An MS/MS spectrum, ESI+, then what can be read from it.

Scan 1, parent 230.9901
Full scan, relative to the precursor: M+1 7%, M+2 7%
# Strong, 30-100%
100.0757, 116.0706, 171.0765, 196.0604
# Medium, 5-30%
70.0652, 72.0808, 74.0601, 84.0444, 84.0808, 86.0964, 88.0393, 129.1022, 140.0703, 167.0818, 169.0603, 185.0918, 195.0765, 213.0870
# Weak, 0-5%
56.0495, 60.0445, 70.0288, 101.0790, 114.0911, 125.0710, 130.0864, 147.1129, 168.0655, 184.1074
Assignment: No formula scored well. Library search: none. Retention 0.9 min. CE 30.

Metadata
Sample origin: Lacticaseibacillus casei
MS platform: Thermo Orbitrap Exploris 120
Dose: 1.5 mM
Method: positive ion mode, reversed phase
Treatment: hydrogen peroxide oxidative stress
Medium: MRS
Genotype: evolved strain
Material: bacterial cells
Time: 2 hours
Title: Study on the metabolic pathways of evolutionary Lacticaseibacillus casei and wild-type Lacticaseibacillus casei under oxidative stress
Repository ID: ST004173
